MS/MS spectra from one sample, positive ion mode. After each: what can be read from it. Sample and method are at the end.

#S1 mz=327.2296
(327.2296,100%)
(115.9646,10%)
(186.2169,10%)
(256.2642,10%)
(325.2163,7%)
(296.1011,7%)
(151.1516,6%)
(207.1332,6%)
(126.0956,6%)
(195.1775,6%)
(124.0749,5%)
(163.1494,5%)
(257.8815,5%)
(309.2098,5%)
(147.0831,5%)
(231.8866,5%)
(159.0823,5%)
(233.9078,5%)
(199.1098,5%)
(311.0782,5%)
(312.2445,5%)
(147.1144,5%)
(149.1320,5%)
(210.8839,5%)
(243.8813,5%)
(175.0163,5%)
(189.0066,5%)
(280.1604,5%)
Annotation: Best ion formula, uncertain: C20H32NaO2+. This ion alone may not settle the call. tR 825 s.

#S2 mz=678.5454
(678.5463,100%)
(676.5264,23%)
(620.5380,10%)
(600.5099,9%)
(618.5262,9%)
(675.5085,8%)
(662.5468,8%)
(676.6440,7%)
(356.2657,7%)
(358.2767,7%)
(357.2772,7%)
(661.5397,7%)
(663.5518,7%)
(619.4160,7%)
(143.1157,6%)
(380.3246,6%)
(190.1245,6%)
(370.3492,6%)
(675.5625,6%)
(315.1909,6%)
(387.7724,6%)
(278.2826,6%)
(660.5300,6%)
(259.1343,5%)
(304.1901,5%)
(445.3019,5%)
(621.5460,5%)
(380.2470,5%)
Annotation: Losses from the precursor: H2O to 660.5300, C2H4O2 to 618.5262. tR 826 s.

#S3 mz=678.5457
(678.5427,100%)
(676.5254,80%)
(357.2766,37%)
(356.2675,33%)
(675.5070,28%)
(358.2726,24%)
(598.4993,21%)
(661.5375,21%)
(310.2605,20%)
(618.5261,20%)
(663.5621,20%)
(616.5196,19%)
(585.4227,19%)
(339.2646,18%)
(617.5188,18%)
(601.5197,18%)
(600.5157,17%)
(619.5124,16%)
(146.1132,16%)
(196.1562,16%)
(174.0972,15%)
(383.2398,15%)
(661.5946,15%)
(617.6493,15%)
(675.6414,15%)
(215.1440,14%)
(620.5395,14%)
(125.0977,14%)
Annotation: Losses from the precursor: C2H4O2 to 618.5261. tR 828 s.

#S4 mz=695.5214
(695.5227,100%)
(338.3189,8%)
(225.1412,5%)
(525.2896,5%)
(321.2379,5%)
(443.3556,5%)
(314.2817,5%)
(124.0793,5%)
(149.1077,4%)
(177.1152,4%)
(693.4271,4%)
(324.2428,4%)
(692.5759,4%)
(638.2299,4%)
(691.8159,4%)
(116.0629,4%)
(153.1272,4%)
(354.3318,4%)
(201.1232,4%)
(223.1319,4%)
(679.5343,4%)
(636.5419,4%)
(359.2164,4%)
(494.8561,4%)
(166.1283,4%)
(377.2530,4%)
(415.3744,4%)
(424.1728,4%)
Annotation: Ion formula C42H72NaO6+; adduct and structure open. This ion alone may not settle the call. tR 828 s.

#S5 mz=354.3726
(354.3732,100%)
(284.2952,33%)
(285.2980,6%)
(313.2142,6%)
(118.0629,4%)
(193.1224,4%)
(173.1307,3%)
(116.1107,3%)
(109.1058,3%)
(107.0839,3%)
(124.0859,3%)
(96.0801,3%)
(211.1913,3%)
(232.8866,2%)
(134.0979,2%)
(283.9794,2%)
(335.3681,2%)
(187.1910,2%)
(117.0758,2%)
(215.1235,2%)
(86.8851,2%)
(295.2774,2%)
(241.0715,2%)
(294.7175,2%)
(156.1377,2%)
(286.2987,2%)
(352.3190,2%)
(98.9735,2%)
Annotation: Best ion formula, uncertain: C23H48NO+. tR 828 s.
Fragment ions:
  354.3732 = precursor
  284.2952 = C18H38NO+ (C5H10 lost)
  156.1377 = C9H18NO+
  96.0801 = C6H10N+

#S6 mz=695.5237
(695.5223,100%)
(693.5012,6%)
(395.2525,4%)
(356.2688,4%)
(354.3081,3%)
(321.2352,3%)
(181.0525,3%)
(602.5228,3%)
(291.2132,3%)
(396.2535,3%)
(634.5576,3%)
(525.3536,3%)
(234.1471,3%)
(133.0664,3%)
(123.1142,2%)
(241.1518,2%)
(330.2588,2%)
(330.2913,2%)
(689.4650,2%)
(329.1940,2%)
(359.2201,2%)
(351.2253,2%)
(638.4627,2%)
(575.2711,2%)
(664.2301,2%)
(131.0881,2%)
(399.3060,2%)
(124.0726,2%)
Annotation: Ion formula C42H72NaO6+; adduct and structure open. This ion alone may not settle the call. tR 829 s.

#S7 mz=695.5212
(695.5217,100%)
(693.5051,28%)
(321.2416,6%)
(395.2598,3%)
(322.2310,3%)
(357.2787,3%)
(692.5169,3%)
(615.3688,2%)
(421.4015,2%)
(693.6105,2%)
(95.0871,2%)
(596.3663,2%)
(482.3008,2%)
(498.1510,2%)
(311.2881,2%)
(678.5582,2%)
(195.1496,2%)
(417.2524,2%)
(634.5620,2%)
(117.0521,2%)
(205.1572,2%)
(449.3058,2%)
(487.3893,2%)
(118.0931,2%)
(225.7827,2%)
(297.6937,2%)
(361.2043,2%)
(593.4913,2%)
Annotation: Best ion formula, uncertain: C42H72NaO6+. This ion alone may not settle the call. tR 832 s.

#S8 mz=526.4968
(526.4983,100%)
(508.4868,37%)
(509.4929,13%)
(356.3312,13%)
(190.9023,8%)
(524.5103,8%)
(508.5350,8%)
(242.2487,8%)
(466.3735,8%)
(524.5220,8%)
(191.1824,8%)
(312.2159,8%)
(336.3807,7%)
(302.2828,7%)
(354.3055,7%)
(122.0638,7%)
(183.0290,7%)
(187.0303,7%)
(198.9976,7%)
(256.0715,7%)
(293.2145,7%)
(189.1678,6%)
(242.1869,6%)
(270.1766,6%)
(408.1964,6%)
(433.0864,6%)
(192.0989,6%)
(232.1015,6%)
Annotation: Losses from the precursor: H2O to 508.4868. Ranked ion formulas (unconfirmed): C36H64NO+, score 0.42; C31H64N3O3+, score 0.16. tR 833 s.

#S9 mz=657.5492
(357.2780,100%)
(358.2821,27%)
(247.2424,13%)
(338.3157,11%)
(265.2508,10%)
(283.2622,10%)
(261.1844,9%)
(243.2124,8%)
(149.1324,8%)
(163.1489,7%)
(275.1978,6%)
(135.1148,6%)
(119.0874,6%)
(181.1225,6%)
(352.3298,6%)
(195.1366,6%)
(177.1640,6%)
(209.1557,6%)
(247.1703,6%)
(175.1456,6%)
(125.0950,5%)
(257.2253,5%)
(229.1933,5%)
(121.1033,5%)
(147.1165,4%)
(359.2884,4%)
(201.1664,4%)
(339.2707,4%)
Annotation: C42H73O5+; most likely C42H72O5 as [M+H]+. No structure assigned. Likely class: Steroids and steroid derivatives. tR 836 s.
Fragment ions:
  357.2780 = C24H37O2+
  339.2707 = C24H35O+
  283.2622 = C18H35O2+
  265.2508 = C18H33O+
  261.1844 = C17H25O2+
  257.2253 = C19H29+
  247.2424 = C18H31+
  247.1703 = C16H23O2+
  243.2124 = C18H27+
  209.1557 = C13H21O2+
  201.1664 = C15H21+
  195.1366 = C12H19O2+
  181.1225 = C11H17O2+
  177.1640 = C13H21+
  163.1489 = C12H19+
  149.1324 = C11H17+
  147.1165 = C11H15+
  125.0950 = C8H13O+
  121.1033 = C9H13+
  119.0874 = C9H11+
Chance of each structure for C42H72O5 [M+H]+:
  CCCCCCCCC=CCCCCCCCC(=O)OC1CCC2(C)C(CCC3C2CC(O)C2(C)C(C(C)CCC(=O)O)CCC32)C1: 30%
  CCCCCCCCC=CCCCCCCCC(=O)OC1CCC2(C)C(C1)CC(O)C1C2CCC2(C)C(C(C)CCC(=O)O)CCC12 (in silico): 7%
  other: 63%

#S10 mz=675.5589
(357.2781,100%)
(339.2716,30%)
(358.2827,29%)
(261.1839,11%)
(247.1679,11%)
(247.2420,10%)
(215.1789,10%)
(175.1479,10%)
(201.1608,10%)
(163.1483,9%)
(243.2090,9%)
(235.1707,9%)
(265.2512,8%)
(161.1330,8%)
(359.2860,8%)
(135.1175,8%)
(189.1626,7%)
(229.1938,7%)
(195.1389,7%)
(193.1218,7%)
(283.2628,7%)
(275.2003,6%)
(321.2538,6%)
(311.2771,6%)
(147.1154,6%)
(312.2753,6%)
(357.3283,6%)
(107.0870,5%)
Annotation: C42H75O6+; most likely C42H74O6 as [M+H]+. No structure assigned. Likely class: Steroids and steroid derivatives. tR 845 s.
Fragment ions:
  357.2781 = C24H37O2+
  339.2716 = C24H35O+
  311.2771 = C23H35+
  283.2628 = C18H35O2+
  275.2003 = C18H27O2+
  265.2512 = C18H33O+
  261.1839 = C17H25O2+
  247.2420 = C18H31+
  247.1679 = C16H23O2+
  243.2090 = C18H27+
  235.1707 = C15H23O2+
  229.1938 = C17H25+
  215.1789 = C16H23+
  195.1389 = C12H19O2+
  193.1218 = C12H17O2+
  189.1626 = C14H21+
  175.1479 = C13H19+
  163.1483 = C12H19+
  161.1330 = C12H17+
  135.1175 = C10H15+
  107.0870 = C8H11+
Chance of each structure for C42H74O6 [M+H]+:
  CCCCCCC(O)CCCCCCCCCCC(=O)OC1CCC2(C)C(CCC3C2CC(O)C2(C)C(C(C)CCC(=O)O)CCC32)C1 (in silico): 8%
  CCCCCCC(O)CCCCCCCCCCC(=O)OC1CCC2(C)C(C1)CC(O)C1C2CCC2(C)C(C(C)CCC(=O)O)CCC12 (in silico): 6%
  other: 86%

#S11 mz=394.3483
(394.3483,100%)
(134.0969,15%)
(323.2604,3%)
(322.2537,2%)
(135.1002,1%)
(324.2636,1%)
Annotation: Likely DODPA, CC(C)(C)CC(C)(C)c1ccc(Nc2ccc(C(C)(C)CC(C)(C)C)cc2)cc1 (C28H43N, [M+H]+). Likely class: Benzene and substituted derivatives. tR 846 s.
Fragment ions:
  394.3483 = precursor
  322.2537 = C23H32N+ (piece *C(C)(C)c1ccc(Nc2ccc(C(C)(C)CC(C)(C)C)cc2)cc1)
  134.0969 = C9H12N+
Chance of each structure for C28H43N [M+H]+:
  DODPA, CC(C)(C)CC(C)(C)c1ccc(Nc2ccc(C(C)(C)CC(C)(C)C)cc2)cc1: 71%
  CCCCCC(C)(C)c1ccc(Nc2ccc(C(C)(C)CCCCC)cc2)cc1: 12%
  CCC(C)(C)C(C)(C)c1ccc(Nc2ccc(C(C)(C)C(C)(C)CC)cc2)cc1: 4%
  other: 13%

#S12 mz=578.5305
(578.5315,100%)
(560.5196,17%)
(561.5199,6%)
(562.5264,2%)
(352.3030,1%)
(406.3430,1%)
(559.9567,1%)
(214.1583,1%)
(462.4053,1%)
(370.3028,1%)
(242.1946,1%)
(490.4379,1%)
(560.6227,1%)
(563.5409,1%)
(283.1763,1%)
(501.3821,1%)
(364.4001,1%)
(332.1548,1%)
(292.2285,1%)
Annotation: Likely inorganic or metal-containing ion. tR 846 s.

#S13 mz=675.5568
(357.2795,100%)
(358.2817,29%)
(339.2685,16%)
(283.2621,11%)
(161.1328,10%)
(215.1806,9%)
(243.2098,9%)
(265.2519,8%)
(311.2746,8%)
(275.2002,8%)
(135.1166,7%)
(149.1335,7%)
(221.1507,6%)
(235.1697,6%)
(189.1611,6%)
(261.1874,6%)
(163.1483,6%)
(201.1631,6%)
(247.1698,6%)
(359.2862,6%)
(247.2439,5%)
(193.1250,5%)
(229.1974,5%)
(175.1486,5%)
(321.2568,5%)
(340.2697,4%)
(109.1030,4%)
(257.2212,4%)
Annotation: C42H75O6+; most likely C42H74O6 as [M+H]+. No structure assigned. Likely class: Steroids and steroid derivatives. tR 847 s.
Fragment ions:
  357.2795 = C24H37O2+
  339.2685 = C24H35O+
  321.2568 = C24H33+
  311.2746 = C23H35+
  283.2621 = C18H35O2+
  275.2002 = C18H27O2+
  265.2519 = C18H33O+
  261.1874 = C17H25O2+
  247.2439 = C18H31+
  247.1698 = C16H23O2+
  243.2098 = C18H27+
  235.1697 = C15H23O2+
  229.1974 = C17H25+
  215.1806 = C16H23+
  201.1631 = C15H21+
  193.1250 = C12H17O2+
  175.1486 = C13H19+
  163.1483 = C12H19+
  161.1328 = C12H17+
  149.1335 = C11H17+
  135.1166 = C10H15+
  109.1030 = C8H13+
Chance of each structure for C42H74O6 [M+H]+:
  CCCCCCC(O)CCCCCCCCCCC(=O)OC1CCC2(C)C(CCC3C2CC(O)C2(C)C(C(C)CCC(=O)O)CCC32)C1 (in silico): 8%
  CCCCCCC(O)CCCCCCCCCCC(=O)OC1CCC2(C)C(C1)CC(O)C1C2CCC2(C)C(C(C)CCC(=O)O)CCC12 (in silico): 6%
  other: 86%

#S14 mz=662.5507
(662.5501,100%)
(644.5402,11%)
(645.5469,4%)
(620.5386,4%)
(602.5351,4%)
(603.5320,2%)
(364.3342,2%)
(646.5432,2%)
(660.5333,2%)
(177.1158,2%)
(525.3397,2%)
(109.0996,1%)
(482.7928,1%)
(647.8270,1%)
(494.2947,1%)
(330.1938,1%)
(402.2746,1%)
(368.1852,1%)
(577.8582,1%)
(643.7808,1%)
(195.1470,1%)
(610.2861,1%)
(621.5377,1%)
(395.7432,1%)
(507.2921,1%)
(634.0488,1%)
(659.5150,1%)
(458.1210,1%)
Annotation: Losses from the precursor: H2O to 644.5402, C2H2O to 620.5386. tR 850 s.

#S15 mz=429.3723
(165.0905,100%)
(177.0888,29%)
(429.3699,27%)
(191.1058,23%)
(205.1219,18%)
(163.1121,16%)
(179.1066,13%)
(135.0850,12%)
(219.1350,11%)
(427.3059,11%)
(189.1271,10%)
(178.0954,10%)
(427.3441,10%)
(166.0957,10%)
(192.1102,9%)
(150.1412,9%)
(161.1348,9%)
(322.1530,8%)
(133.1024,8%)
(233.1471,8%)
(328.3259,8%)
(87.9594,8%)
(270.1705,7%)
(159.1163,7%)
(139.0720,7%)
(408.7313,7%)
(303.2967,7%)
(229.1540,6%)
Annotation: Best ion formula, uncertain: C29H49O2+. tR 854 s.
Fragment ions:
  429.3699 = precursor
  205.1219 = C13H17O2+
  191.1058 = C12H15O2+
  189.1271 = C13H17O+
  179.1066 = C11H15O2+
  165.0905 = C10H13O2+
  163.1121 = C11H15O+
  161.1348 = C12H17+
  159.1163 = C12H15+
  133.1024 = C10H13+

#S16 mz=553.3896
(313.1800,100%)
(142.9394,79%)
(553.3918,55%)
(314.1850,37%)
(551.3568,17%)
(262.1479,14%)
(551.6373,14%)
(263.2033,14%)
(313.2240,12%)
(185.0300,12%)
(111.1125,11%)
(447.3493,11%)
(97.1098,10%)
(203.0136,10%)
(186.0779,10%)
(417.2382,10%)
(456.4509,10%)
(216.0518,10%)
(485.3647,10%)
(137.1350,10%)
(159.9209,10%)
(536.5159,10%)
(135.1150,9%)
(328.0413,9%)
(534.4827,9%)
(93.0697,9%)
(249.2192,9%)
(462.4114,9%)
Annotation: Best ion formula, uncertain: C30H58NaO5S+. A better scan would help confirm this. tR 860 s.

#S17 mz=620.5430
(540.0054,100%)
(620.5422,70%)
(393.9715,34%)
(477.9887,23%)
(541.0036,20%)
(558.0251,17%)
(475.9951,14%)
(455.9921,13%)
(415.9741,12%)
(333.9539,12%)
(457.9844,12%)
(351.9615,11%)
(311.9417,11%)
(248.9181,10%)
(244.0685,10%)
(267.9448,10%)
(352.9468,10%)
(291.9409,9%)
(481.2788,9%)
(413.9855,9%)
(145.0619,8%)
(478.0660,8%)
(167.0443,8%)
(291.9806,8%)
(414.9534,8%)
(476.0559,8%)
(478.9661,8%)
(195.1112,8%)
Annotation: Likely inorganic or metal-containing ion. A better scan would help confirm this. tR 863 s.

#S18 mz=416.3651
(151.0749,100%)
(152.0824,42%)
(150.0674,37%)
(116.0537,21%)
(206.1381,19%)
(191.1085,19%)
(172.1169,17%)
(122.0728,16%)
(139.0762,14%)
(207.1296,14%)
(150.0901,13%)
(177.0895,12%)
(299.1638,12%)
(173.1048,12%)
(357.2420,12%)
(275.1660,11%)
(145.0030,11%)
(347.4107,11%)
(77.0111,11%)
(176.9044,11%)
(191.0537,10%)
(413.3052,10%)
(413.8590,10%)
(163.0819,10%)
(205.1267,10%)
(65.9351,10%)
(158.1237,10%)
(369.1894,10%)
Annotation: Ranked ion formulas (unconfirmed): C26H46N3O+, score 0.09. tR 875 s.

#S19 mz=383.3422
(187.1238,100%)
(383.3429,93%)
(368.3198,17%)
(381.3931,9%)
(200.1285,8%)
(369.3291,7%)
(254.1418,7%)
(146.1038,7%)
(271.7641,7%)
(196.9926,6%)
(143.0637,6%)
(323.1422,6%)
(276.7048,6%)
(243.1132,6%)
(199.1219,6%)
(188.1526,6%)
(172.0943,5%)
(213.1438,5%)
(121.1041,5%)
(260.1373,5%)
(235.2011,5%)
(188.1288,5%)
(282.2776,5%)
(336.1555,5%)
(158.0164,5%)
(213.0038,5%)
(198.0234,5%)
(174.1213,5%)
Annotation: Best ion formula, uncertain: C26H43N2+. A better scan would help confirm this. tR 902 s.
Fragment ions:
  383.3429 = precursor
  369.3291 = C25H41N2+ (CH2 lost)
  199.1219 = C13H15N2+
  187.1238 = C12H15N2+

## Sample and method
Listed for the study as a whole: Homo sapiens, Rattus norvegicus
MS platform: maXis
Preparation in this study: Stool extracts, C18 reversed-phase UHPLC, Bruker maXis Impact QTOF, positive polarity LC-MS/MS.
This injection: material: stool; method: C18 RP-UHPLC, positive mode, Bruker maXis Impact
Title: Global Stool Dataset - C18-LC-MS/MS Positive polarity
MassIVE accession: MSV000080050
